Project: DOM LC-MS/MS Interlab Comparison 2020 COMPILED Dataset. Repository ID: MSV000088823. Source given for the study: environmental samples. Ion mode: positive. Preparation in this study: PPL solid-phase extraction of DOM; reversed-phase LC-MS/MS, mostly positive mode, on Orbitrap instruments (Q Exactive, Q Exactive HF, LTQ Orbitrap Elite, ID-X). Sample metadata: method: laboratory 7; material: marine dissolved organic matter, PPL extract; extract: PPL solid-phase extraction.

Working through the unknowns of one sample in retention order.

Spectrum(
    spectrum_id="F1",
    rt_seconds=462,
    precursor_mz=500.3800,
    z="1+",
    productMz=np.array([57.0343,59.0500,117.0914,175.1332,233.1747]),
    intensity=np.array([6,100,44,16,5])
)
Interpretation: [M+NH4]+ of C24H50O9, probably PPG (8), CC(O)COC(C)COC(C)COC(C)COC(C)COC(C)COC(C)COC(C)CO. Estimated probability 0.72.
Fragment ions: 233.1747: C12H25O4+ | 175.1332: C9H19O3+ | 117.0914: C6H13O2+ | 59.0500: C3H7O+ | 57.0343: C3H5O+
Structure candidates for C24H50O9 [M+NH4]+, most likely first: 72% PPG (8), CC(O)COC(C)COC(C)COC(C)COC(C)COC(C)COC(C)COC(C)CO | 6% CC(O)COC(C)COC(C)COC(C)COCC(C)OCC(C)OCC(C)OCC(C)O | 22% other

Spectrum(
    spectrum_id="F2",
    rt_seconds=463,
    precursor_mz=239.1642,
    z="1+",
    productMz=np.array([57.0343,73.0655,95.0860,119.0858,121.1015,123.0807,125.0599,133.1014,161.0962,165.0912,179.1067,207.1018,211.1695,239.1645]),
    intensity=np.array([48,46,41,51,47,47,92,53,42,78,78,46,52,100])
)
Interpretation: Likely formula C14H22O3 ([M+H]+, ion C14H23O3+). Estimated probability 0.83.
Fragment ions: 239.1645: precursor | 211.1695: C13H23O2+ (loss of CO) | 179.1067: C11H15O2+ (loss of C3H8O) | 165.0912: C10H13O2+ (loss of C4H10O) | 161.0962: C11H13O+ (loss of C3H10O2) | 133.1014: C10H13+ (loss of C4H10O3) | 125.0599: C7H9O2+ (loss of C7H14O) | 123.0807: C8H11O+ (loss of C6H12O2) | 121.1015: C9H13+ (loss of C5H10O3) | 119.0858: C9H11+ (loss of C5H12O3) | 95.0860: C7H11+ (loss of C7H12O3) | 73.0655: C4H9O+ (loss of C10H14O2) | 57.0343: C3H5O+ (loss of C11H18O2)

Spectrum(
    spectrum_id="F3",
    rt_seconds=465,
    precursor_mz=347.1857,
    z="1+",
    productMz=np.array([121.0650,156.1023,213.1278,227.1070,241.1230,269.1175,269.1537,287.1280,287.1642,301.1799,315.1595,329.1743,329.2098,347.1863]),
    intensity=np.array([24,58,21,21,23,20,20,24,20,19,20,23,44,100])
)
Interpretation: Composition C20H27O5+; not identified further. Estimated probability 1.00.
Fragment ions: 347.1863: precursor | 315.1595: C19H23O4+ (loss of CH4O) | 301.1799: C19H25O3+ (loss of CH2O2) | 287.1280: C17H19O4+ (loss of C3H8O) | 269.1537: C18H21O2+ (loss of C2H6O3) | 269.1175: C17H17O3+ (loss of C3H10O2) | 241.1230: C16H17O2+ (loss of C4H10O3) | 227.1070: C15H15O2+ (loss of C5H12O3) | 213.1278: C15H17O+ (loss of C5H10O4) | 121.0650: C8H9O+

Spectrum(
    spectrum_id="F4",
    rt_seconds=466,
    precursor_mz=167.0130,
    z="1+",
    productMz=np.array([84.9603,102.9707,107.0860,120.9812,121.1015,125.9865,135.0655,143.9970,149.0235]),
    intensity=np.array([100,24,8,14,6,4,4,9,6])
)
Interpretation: Likely inorganic or metal-containing ion. Estimated probability 0.80.

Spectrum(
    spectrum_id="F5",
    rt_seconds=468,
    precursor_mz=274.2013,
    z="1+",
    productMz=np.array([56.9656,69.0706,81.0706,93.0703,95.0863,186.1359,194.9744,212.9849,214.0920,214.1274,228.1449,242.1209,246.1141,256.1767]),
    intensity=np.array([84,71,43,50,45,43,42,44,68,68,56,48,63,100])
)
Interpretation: Composition C14H28NO4+; not identified further. This scan alone may not settle the call.

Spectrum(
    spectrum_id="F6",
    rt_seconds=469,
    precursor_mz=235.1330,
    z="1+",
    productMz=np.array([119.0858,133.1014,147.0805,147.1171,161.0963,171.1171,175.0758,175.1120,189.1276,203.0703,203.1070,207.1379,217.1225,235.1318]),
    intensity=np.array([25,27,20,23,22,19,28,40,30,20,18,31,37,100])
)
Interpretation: Losses from the precursor: H2O to 217.1225, CO to 207.1379, CH2O2 to 189.1276, C2H4O2 to 175.1120. Fragments with one fitting formula: 171.1171 C13H15+, 161.0963 C11H13O+, 147.1171 C11H15+, 147.0805 C10H11O+, 133.1014 C10H13+, 119.0858 C9H11+. Formula: undetermined. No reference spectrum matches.

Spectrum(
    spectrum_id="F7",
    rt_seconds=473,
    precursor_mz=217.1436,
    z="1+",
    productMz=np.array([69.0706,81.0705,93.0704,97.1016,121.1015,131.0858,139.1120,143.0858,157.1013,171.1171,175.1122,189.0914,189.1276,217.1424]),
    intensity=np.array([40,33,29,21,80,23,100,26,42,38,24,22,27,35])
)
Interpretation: Tentatively 10-Methoxy-10-oxodecanoic acid, COC(=O)CCCCCCCCC(=O)O (C11H20O4, [M+H]+). Estimated probability 0.55.
Fragment ions: 217.1424: precursor | 139.1120: C9H15O+ (loss of C2H6O3) | 131.0858: C10H11+ (loss of CH10O4) | 121.1015: C9H13+ (loss of C2H8O4) | 97.1016: C7H13+ (loss of C4H8O4) | 93.0704: C7H9+ (loss of C4H12O4) | 81.0705: C6H9+ (loss of C5H12O4) | 69.0706: C5H9+ (loss of C6H12O4)
Structure candidates for C11H20O4 [M+H]+, most likely first: 55% 10-Methoxy-10-oxodecanoic acid, COC(=O)CCCCCCCCC(=O)O | 5% Undecanedioic acid, O=C(O)CCCCCCCCCC(=O)O | 40% other

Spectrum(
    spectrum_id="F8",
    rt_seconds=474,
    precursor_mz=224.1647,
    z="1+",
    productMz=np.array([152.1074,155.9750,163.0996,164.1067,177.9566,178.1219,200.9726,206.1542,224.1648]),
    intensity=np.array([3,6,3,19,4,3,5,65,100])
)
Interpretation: Likely formula C13H21NO2 ([M+H]+, ion C13H22NO2+). Estimated probability 0.84.
Fragment ions: 224.1648: precursor | 206.1542: C13H20NO+ (loss of H2O) | 164.1067: C10H14NO+ (loss of C3H8O) | 152.1074: C9H14NO+ (loss of C4H8O)

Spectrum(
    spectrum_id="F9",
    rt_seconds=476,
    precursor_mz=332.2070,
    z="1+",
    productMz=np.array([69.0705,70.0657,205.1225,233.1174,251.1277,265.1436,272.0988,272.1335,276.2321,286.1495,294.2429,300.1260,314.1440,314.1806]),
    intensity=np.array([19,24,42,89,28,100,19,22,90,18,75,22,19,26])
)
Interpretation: Composition C16H30NO6+; not identified further. This scan alone may not settle the call. Estimated probability 0.98.
Fragment ions: 265.1436: C15H21O4+ (loss of CH9NO2) | 233.1174: C14H17O3+ (loss of C2H13NO3) | 205.1225: C13H17O2+ (loss of C3H13NO4) | 69.0705: C5H9+

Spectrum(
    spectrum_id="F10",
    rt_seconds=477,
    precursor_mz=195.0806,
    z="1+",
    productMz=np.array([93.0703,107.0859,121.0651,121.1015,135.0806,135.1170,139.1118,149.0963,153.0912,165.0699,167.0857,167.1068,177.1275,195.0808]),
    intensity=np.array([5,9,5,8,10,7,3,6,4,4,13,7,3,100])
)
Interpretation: Tentative composition C14H11O+.

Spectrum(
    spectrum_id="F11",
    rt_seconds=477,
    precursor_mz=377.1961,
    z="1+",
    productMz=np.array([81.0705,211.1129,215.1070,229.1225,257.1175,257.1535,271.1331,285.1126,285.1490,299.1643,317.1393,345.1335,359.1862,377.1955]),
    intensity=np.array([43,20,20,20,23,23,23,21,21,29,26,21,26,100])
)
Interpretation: Likely formula C21H28O6 ([M+H]+, ion C21H29O6+). Estimated probability 0.86.
Fragment ions: 377.1955: precursor | 359.1862: C21H27O5+ (loss of H2O) | 317.1393: C18H21O5+ (loss of C3H8O) | 299.1643: C19H23O3+ (loss of C2H6O3) | 285.1490: C18H21O3+ (loss of C3H8O3) | 271.1331: C17H19O3+ (loss of C4H10O3) | 257.1175: C16H17O3+ (loss of C5H12O3) | 229.1225: C15H17O2+ (loss of C6H12O4) | 215.1070: C14H15O2+ (loss of C7H14O4) | 211.1129: C15H15O+ (loss of C6H14O5) | 81.0705: C6H9+

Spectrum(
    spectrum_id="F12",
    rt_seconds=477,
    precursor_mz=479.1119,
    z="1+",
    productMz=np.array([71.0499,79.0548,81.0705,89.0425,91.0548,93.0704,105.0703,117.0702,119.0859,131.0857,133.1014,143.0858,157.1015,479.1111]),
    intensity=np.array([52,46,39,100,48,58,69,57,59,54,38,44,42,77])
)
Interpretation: Fragments with one fitting formula: 157.1015 C12H13+, 143.0858 C11H11+, 133.1014 C10H13+, 131.0857 C10H11+, 119.0859 C9H11+, 117.0702 C9H9+, 105.0703 C8H9+, 93.0704 C7H9+, 91.0548 C7H7+, 81.0705 C6H9+, 79.0548 C6H7+, 71.0499 C4H7O+. Formula: undetermined. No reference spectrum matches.

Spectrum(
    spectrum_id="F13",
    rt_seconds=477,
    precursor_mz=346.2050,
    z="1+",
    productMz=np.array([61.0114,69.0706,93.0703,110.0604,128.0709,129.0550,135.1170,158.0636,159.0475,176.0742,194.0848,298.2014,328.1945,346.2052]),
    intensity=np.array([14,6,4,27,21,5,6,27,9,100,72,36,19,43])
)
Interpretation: Tentative composition C17H32NO4S+. Estimated probability 0.87.
Fragment ions: 346.2052: precursor | 328.1945: C17H30NO3S+ (loss of H2O) | 194.0848: C7H16NO3S+ (loss of C10H16O) | 176.0742: C7H14NO2S+ (loss of C10H18O2) | 159.0475: C7H11O2S+ (loss of C10H21NO2) | 158.0636: C7H12NOS+ (loss of C10H20O3) | 135.1170: C10H15+ | 129.0550: C6H9O3+ | 128.0709: C6H10NO2+ | 110.0604: C6H8NO+ | 93.0703: C7H9+ | 69.0706: C5H9+ | 61.0114: C2H5S+

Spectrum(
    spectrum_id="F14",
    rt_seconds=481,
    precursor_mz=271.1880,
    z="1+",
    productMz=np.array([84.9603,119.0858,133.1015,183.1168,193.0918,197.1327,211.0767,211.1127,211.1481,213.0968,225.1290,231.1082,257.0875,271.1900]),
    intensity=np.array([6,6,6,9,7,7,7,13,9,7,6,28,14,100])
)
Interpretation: Tentative composition C13H28NaO4+. Another ion of the same compound would help confirm this.

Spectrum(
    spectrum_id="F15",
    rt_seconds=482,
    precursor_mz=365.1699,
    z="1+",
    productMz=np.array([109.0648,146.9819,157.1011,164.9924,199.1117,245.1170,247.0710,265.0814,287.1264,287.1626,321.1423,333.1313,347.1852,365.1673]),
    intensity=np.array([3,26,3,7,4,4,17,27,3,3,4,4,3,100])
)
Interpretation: Fragments with one fitting formula: 109.0648 C7H9O+. Tentative formulas, best first: C14H31NaO7P+ (57% of fragment height). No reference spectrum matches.
